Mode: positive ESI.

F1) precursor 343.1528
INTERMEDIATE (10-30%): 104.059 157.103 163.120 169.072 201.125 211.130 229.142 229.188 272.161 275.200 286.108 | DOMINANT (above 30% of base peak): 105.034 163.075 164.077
The ion is C20H23O5+. This scan alone may not settle the call. Some main peaks are unassigned, so the spectrum may be mixed. Elutes at 5.2 min.

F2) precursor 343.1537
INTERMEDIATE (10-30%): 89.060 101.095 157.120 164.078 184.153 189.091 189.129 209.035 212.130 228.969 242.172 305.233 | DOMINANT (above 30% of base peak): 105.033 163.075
Best ion formula, uncertain: C20H23O5+. Some main peaks are unassigned, so the spectrum may be mixed. Elutes at 5.2 min.

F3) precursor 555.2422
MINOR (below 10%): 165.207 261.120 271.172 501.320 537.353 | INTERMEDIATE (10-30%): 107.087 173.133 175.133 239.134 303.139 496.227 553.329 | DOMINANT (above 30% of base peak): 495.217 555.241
Best ion formula, uncertain: C25H40NaO12+. (p = 0.54). Elutes at 5.3 min.
Fragment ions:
m/z 173.133 C13H17+
m/z 175.133 C9H19O3+
m/z 271.172 C18H23O2+
m/z 495.217 C23H36NaO10+ loss of C2H4O2
m/z 555.241 C25H40NaO12+ (precursor)

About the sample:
Organism or sample type: Homo sapiens
MS platform: maXis (Bruker Daltonics maXis series)
Preparation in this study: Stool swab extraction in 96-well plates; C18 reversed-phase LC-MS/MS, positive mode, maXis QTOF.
Material: human stool
Title: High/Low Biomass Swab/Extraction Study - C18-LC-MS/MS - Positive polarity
Tags: HighBiomass, LowBiomass
